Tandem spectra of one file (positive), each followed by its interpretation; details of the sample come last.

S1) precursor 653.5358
MAJOR (over 10%)	79.0549 [C6H7+], 81.0705 [C6H9+], 83.0862 [C6H11+], 91.0547 [C7H7+], 93.0704 [C7H9+], 95.0861 [C7H11+], 97.1017 [C7H13+], 107.0859 [C8H11+], 109.1016 [C8H13+], 119.0858 [C9H11+], 121.1014 [C9H13+], 123.1171 [C9H15+], 133.1013 [C10H13+], 135.1169 [C10H15+], 147.1169 [C11H15+], 149.1326 [C11H17+], 161.1327 [C12H17+], 163.1483 [C12H19+], 245.2266 [C18H29+], 261.2213 [C18H29O+], 263.2367 [C18H31O+], 337.2737 [C21H37O3+], 339.2897 [C21H39O3+], 599.5035 [C39H67O4+ loss of 3 H2O], 617.5143 [C39H69O5+ loss of 2 H2O]
MINOR (up to 10%)	105.0702 [C8H9+], 243.2110 [C18H27+], 335.2581 [C21H35O3+]
Call: Ion formula probably C39H73O7+. RT 650 s.

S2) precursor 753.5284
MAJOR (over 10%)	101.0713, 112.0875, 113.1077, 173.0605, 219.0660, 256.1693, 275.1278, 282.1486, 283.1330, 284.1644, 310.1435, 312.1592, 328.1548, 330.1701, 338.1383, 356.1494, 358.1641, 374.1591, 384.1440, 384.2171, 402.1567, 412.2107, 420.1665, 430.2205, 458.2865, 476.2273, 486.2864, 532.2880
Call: By mass alone: 113.1077 C6H13N2+, 112.0875 C5H10N3+, 101.0713 C4H9N2O+. RT 649 s.

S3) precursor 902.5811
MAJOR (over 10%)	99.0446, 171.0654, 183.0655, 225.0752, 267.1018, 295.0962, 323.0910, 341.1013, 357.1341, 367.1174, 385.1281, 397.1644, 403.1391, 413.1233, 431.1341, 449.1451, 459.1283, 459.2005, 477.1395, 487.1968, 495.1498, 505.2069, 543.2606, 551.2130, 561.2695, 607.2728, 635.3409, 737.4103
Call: By mass alone: 99.0446 C5H7O2+. RT 643 s.

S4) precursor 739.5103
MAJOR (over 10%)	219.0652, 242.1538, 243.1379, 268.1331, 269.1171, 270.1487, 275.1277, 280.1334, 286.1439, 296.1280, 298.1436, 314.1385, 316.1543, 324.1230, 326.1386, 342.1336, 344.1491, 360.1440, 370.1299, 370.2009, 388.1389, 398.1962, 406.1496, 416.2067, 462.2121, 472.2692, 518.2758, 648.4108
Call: Candidate ion formulas, none certain: C40H71N2O10+, score 0.41. RT 645 s.

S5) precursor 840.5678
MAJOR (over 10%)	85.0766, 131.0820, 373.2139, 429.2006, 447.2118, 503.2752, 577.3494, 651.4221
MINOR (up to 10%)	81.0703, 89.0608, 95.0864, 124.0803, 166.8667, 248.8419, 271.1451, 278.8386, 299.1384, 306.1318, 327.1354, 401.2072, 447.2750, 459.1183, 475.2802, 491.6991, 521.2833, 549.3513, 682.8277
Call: By mass alone: 131.0820 C5H11N2O2+, 85.0766 C4H9N2+. RT 643 s.

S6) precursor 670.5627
MAJOR (over 10%)	79.0549 [C6H7+], 81.0706 [C6H9+], 83.0862 [C6H11+], 85.1018 [C6H13+], 89.0603, 93.0702 [C7H9+], 95.0860 [C7H11+], 97.1018 [C7H13+], 107.0859 [C8H11+], 109.1015 [C8H13+], 121.1014 [C9H13+], 123.1169 [C9H15+], 133.1016 [C10H13+], 135.1170 [C10H15+], 145.1016 [C11H13+], 147.1172 [C11H15+], 149.1328 [C11H17+], 161.1330 [C12H17+], 263.2368 [C18H31O+], 337.2735 [C21H37O3+], 339.2874, 599.5034 [C39H67O4+ loss of H9NO3], 617.5132
MINOR (up to 10%)	91.0547 [C7H7+], 119.0859 [C9H11+], 175.1488 [C13H19+], 245.2268 [C18H29+], 335.2580 [C21H35O3+]
Call: Likely formula C39H72O7 ([M+NH4]+, ion C39H76NO7+). Confidence 0.96. RT 651 s.

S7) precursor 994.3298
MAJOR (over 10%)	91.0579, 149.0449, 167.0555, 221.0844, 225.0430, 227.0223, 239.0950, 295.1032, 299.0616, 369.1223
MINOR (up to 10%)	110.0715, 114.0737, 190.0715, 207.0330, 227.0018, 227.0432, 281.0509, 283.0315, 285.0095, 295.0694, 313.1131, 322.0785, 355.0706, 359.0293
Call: Reads as siloxane background ion. Confidence 0.95. RT 651 s.

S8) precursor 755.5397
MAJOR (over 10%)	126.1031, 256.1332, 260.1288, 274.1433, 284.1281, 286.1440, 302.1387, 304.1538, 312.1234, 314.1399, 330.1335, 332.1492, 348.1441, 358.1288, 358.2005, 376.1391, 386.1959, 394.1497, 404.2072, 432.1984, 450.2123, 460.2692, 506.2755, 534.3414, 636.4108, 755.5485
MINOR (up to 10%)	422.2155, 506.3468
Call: By mass alone: 126.1031 C6H12N3+. RT 642 s.

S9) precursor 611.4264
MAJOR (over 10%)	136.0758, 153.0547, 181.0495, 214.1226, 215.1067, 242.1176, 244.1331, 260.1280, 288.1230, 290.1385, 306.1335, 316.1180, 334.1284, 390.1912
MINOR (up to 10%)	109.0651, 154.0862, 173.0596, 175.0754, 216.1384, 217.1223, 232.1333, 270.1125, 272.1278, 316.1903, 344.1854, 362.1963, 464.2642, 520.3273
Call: By mass alone: 154.0862 C8H12NO2+, 153.0547 C8H9O3+, 136.0758 C8H10NO+. Often a marker: 136.0758 (tyrosine immonium); isomers are possible. RT 633 s.

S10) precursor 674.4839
MAJOR (over 10%)	161.0605 [C10H9O2+], 175.0767 [C11H11O2+], 203.0707 [C12H11O3+], 221.0809 [C12H13O4+], 233.1543 [C15H21O2+], 249.0764 [C13H13O5+], 267.0865 [C13H15O6+], 277.1436 [C16H21O4+], 295.0812 [C14H15O7+], 305.1396 [C17H21O5+], 323.1490 [C17H23O6+], 351.2174 [C20H31O5+], 369.1525, 379.2119, 425.2162, 425.2903 [C24H41O6+], 453.2840
MINOR (up to 10%)	177.0923 [C11H13O2+], 193.0870 [C11H13O3+], 205.0891, 231.0656 [C13H11O4+], 249.1490 [C15H21O3+], 277.0728, 295.1540 [C16H23O5+], 305.1723, 313.0914, 397.2248, 499.4012 [C29H55O6+]
Call: Ion formula probably C36H68NO10+. Class: Glycerolipids. A better scan would help confirm this. Confidence 0.89. RT 643 s.

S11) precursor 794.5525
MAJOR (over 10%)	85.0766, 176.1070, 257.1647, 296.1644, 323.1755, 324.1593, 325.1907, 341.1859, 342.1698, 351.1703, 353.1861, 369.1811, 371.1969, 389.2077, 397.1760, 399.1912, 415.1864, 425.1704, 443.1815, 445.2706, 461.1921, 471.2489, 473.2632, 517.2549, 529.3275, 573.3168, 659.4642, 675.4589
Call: By mass alone: 85.0766 C4H9N2+. RT 640 s.

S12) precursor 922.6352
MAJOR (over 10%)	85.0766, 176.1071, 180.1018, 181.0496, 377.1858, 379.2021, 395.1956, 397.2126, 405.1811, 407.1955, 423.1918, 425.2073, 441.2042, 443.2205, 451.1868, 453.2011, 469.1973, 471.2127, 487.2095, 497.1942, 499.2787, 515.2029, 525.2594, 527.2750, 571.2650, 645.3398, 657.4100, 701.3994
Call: By mass alone: 85.0766 C4H9N2+. RT 650 s.

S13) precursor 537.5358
MAJOR (over 10%)	281.2952 [C18H37N2+], 282.2792 [C18H36NO+], 299.3057 [C18H39N2O+]
MINOR (up to 10%)	537.5354 [precursor]
Call: Likely N-[2-(hexadecanoylamino)ethyl]hexadecanamide, CCCCCCCCCCCCCCCC(=O)NCCNC(=O)CCCCCCCCCCCCCCC or a close isomer (C34H68N2O2, [M+H]+). Class: Fatty Acyls. Confidence 0.73. RT 651 s.
Candidates for C34H68N2O2 [M+H]+, with the chance of each: N-[2-(hexadecanoylamino)ethyl]hexadecanamide, CCCCCCCCCCCCCCCC(=O)NCCNC(=O)CCCCCCCCCCCCCCC: 0.73; 2-hexyl-N-[2-(2-hexyldecanoylamino)ethyl]decanamide, CCCCCCCCC(CCCCCC)C(=O)NCCNC(=O)C(CCCCCC)CCCCCCCC: 0.04; something else: 0.23

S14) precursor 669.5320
MAJOR (over 10%)	79.0550 [C6H7+], 81.0706 [C6H9+], 83.0861 [C6H11+], 93.0703 [C7H9+], 95.0861 [C7H11+], 97.1017 [C7H13+], 107.0856 [C8H11+], 109.1016 [C8H13+], 119.0860 [C9H11+], 121.1015 [C9H13+], 123.1169 [C9H15+], 133.1014 [C10H13+], 135.1172 [C10H15+], 137.1325 [C10H17+], 147.1169 [C11H15+], 149.1334 [C11H17+], 161.1325 [C12H17+], 173.1328 [C13H17+], 261.2218 [C18H29O+], 279.2317 [C18H31O2+], 337.2735 [C21H37O3+], 339.2917, 353.2692 [C21H37O4+], 371.2795 [C21H39O5+], 615.4991 [C39H67O5+ loss of 3 H2O], 633.5091 [C39H69O6+ loss of 2 H2O]
MINOR (up to 10%)	91.0549 [C7H7+], 277.2162 [C18H29O2+]
Call: Ion formula probably C39H73O8+. RT 638 s.

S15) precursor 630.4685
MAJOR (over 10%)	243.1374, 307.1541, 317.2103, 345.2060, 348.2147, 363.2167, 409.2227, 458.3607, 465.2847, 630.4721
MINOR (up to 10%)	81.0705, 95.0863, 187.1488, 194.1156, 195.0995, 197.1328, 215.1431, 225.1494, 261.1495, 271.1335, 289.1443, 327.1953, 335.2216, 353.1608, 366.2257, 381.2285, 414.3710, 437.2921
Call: By mass alone: 81.0705 C6H9+. Candidate ion formulas, none certain: C33H64N3O8+, score 0.13. RT 647 s.

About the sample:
Organism or sample type: Mus musculus
Mass spectrometer: Q Exactive
Study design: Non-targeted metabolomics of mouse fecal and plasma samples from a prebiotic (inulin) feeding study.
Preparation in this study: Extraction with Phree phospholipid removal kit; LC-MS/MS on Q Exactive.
Extract: Phree phospholipid removal kit
Treatment: inulin prebiotic
Material: plasma
Project: Plasma and Fecal Samples
MassIVE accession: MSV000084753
